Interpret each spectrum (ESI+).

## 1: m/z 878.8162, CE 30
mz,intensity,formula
578.5613,100,
579.5611,83,
591.5273,64,
593.5697,58,
592.5708,57,
590.5239,41,C38H70O4+•
577.5400,37,
95.0855,25,C7H11+
97.1009,17,C7H13+
121.1005,15,C9H13+
589.5210,15,
109.1010,15,C8H13+
135.1168,12,C10H15+
565.5254,11,
What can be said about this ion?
Best ion formula, uncertain: C55H108NO6+. The spectrum may be mixed. Eluted at 21.6 min.

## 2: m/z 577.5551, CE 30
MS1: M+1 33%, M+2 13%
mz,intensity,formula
71.0854,100,C5H11+
85.1012,92,C6H13+
577.5627,28,
392.8333,21,
262.1455,19,
110.9361,18,
Identity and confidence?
Best ion formula, uncertain: C38H73O3+. This scan alone may not settle the call. Eluted at 21.6 min.
Candidates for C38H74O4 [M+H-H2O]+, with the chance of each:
20% Glycol distearate, CCCCCCCCCCCCCCCCCC(=O)OCCOC(=O)CCCCCCCCCCCCCCCCC
80% not listed

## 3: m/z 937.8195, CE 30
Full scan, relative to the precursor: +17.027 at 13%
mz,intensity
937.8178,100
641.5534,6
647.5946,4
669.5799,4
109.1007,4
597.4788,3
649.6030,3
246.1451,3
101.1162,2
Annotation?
The ion is C59H110NaO6+. This ion alone may not settle the call. Eluted at 21.6 min.

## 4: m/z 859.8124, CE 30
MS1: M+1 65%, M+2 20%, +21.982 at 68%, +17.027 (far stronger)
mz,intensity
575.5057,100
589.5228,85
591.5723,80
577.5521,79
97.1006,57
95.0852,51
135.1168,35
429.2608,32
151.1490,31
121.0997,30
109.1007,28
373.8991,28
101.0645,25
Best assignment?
Best ion formula, uncertain: C56H107O5+. This scan alone may not settle the call. Eluted at 21.6 min.

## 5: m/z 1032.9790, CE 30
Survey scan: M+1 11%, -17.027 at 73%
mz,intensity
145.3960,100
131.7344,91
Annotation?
Best ion formula, uncertain: C66H128NO6+. The selected precursor is its M+2 isotope peak. Eluted at 21.6 min.

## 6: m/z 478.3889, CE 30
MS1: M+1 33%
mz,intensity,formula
88.1119,100,C5H14N+
Which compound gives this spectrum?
The ion is C29H52NO4+. Class: Steroids and steroid derivatives. This scan alone may not settle the call. Eluted at 21.6 min.

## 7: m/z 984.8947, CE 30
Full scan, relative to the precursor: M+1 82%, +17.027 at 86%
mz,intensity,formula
671.5992,100,
661.6160,77,
689.6483,76,
109.1012,70,C8H13+
163.1485,61,C12H19+
663.6311,57,C46H81NO+•
121.1014,48,C9H13+
627.5311,43,
107.0859,41,C8H11+
683.5965,41,C45H79O4+
641.5479,41,C42H73O4+
135.1167,27,C10H15+
133.1008,26,C10H13+
173.1324,25,C13H17+
Annotation?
The ion is C63H118NO6+. Class: Glycerolipids. Eluted at 21.6 min.

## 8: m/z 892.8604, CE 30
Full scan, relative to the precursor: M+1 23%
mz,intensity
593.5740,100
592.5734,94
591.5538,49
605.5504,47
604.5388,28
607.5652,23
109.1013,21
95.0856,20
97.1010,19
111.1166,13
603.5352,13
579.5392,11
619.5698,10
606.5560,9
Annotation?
The ion is C57H112NO5+. Class: Glycerolipids. The selected precursor is its M+2 isotope peak. Eluted at 21.6 min.

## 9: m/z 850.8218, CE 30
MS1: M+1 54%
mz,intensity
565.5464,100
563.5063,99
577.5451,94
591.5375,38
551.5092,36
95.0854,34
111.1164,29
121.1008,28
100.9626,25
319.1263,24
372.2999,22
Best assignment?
Best ion formula, uncertain: C54H108NO5+. Eluted at 21.6 min.

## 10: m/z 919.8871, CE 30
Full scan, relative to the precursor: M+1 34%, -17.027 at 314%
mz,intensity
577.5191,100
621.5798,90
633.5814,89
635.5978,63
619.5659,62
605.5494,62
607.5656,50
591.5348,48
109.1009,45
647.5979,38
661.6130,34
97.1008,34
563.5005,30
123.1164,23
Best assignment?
Best ion formula, uncertain: C59H116NO5+. Eluted at 21.6 min.

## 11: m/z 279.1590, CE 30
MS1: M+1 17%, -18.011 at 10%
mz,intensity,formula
149.0230,100,C8H5O3+
211.1280,5,
122.1195,4,
72.8762,4,
Best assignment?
C16H23O4+; most likely C16H22O4 as [M+H]+. No structure assigned. Class: Benzene and substituted derivatives. Eluted at 21.6 min.
Candidates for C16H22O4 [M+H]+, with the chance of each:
26% Diisobutyl phthalate, CC(C)COC(=O)c1ccccc1C(=O)OCC(C)C
6% Dibutyl phthalate, CCCCOC(=O)c1ccccc1C(=O)OCCCC
6% Octyl hydrogen phthalate, CCCCCCCCOC(=O)c1ccccc1C(=O)O
62% not listed

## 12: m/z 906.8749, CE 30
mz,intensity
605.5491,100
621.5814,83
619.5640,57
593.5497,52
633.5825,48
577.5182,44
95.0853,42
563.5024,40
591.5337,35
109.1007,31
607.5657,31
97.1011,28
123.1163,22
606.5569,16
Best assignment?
Best ion formula, uncertain: C58H114NO5+. The spectrum may be mixed. Eluted at 21.6 min.

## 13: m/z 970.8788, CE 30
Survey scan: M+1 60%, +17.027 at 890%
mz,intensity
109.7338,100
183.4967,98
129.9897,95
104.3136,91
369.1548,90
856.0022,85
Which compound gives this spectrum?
Best ion formula, uncertain: C62H116NO6+. Much of the strong signal is not assigned to this ion. Eluted at 21.6 min.

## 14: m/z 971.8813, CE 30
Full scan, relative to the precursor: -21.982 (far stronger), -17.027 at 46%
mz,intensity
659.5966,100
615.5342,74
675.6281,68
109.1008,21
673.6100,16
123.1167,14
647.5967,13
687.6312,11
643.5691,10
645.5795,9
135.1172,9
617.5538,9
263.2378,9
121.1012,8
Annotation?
Best ion formula, uncertain: C62H116NO6+. Eluted at 21.6 min.

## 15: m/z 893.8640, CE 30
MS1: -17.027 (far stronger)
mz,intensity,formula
593.5512,100,
607.5635,83,C39H75O4+
621.5813,37,C40H77O4+
95.0855,30,C7H11+
109.1006,24,C8H13+
565.5171,24,C36H69O4+
635.6003,22,
592.5558,20,
605.5469,19,
551.5026,19,C35H67O4+
606.5522,18,
97.1008,18,C7H13+
594.5692,18,
537.4884,17,
What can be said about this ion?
Best ion formula, uncertain: C56H113N2O5+. This ion alone may not settle the call. Eluted at 21.6 min.

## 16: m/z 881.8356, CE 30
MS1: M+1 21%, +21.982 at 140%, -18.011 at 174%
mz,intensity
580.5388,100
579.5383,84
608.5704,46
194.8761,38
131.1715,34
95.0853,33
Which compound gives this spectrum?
The ion is C55H110NO6+. The selected precursor is its M+1 isotope peak. Eluted at 21.6 min.

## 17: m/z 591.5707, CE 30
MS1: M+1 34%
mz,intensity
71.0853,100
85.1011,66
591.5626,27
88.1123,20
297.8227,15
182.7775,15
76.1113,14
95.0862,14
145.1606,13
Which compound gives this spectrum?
By mass alone: 88.1123 C5H14N+, 85.1011 C6H13+, 71.0853 C5H11+. No formula scored well. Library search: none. Eluted at 21.6 min.

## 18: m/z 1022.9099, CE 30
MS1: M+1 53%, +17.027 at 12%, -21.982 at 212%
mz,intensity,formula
704.6646,100,
703.6503,46,
131.0860,42,C10H11+
201.1635,38,C15H21+
135.1177,38,
133.1010,37,C10H13+
338.7341,34,
What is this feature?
Best ion formula, uncertain: C64H121NNaO6+. This ion alone may not settle the call. Eluted at 21.6 min.

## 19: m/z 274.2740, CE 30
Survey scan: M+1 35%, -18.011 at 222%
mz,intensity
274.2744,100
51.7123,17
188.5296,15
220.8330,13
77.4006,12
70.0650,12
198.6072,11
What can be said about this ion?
Best ion formula, uncertain: C16H36NO2+. This ion alone may not settle the call. Eluted at 21.6 min.

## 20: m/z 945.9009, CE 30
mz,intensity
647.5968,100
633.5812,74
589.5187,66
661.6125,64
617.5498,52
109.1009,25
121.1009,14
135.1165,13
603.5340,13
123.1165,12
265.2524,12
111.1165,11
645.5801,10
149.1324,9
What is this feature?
Best ion formula, uncertain: C61H118NO5+. The spectrum may be mixed. Eluted at 21.6 min.

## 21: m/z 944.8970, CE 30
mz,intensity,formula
631.5660,100,C41H75O4+
617.5475,15,C40H73O4+
645.5880,13,
647.5975,13,C42H79O4+
109.1014,11,C8H13+
135.1171,10,C10H15+
603.5351,10,C39H71O4+
632.5594,10,C40H74NO4+
121.1013,9,C9H13+
121.1313,7,
269.1763,7,
107.0658,6,
What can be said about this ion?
C61H118NO5+; most likely C61H114O5 as [M+NH4]+. No structure assigned. This scan alone may not settle the call. The spectrum may be mixed. Eluted at 21.6 min.

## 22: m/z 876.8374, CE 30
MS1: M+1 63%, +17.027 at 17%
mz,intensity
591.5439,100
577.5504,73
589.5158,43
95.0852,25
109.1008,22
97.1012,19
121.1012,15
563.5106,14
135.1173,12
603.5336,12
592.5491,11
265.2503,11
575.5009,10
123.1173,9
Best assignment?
Best ion formula, uncertain: C56H110NO5+. Much of the strong signal is not assigned to this ion. Eluted at 21.6 min.

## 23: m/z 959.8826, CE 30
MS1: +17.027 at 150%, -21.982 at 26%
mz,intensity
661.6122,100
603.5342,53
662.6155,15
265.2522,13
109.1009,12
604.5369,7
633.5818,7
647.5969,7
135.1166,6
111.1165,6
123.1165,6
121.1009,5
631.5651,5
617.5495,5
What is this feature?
Best ion formula, uncertain: C61H116NO6+. Eluted at 21.6 min.

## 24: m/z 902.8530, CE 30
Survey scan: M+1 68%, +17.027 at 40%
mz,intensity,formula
617.5502,100,C40H73O4+
603.5333,38,C39H71O4+
95.0853,18,C7H11+
589.5220,18,
109.1010,16,C8H13+
97.1007,14,C7H13+
265.2520,10,C18H33O+
618.5527,10,
268.3004,9,
111.1166,9,C8H15+
121.1009,9,C9H13+
135.1167,8,C10H15+
123.1166,6,C9H15+
605.5812,6,
Annotation?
Best ion formula, uncertain: C58H112NO5+. Eluted at 21.6 min.

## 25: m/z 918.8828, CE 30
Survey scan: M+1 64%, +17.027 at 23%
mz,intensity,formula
605.5516,100,
619.5633,72,C40H75O4+
633.5802,44,C41H77O4+
97.1010,36,C7H13+
617.5569,35,
618.5696,31,
111.1169,31,C8H15+
109.1015,25,C8H13+
606.5569,24,
121.1013,21,C9H13+
589.5214,21,
603.5386,17,
604.5538,17,
135.1171,17,C10H15+
What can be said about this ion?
The ion is C59H116NO5+. Class: Glycerolipids. This scan alone may not settle the call. Eluted at 21.6 min.

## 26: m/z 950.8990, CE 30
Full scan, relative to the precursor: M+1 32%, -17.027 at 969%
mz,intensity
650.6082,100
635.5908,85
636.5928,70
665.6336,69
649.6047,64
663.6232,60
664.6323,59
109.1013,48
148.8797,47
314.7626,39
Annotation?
Best ion formula, uncertain: C60H118NO6+. The selected precursor is its M+2 isotope peak. Eluted at 21.6 min.

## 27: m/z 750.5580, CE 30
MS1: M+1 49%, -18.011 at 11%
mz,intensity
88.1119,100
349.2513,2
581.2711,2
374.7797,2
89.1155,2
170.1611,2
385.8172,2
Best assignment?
By mass alone: 88.1119 C5H14N+. Formula candidates: C47H77NO4P+ (score 0.32, explains 62%). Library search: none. Eluted at 21.6 min.

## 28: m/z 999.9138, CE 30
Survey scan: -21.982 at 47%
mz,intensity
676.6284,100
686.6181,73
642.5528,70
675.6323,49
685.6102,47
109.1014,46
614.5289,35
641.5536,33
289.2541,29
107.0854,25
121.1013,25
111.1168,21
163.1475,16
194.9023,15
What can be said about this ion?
The ion is C64H120NO6+. The selected precursor is its M+1 isotope peak. Eluted at 21.6 min.

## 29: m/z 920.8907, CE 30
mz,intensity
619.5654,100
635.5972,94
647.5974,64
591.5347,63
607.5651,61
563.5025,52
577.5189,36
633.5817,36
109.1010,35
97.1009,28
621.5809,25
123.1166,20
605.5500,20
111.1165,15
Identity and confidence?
Best ion formula, uncertain: C59H116NO5+. The spectrum may be mixed. Eluted at 21.6 min.

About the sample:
Instrument: Thermo Orbitrap ID-X Tribrid
Study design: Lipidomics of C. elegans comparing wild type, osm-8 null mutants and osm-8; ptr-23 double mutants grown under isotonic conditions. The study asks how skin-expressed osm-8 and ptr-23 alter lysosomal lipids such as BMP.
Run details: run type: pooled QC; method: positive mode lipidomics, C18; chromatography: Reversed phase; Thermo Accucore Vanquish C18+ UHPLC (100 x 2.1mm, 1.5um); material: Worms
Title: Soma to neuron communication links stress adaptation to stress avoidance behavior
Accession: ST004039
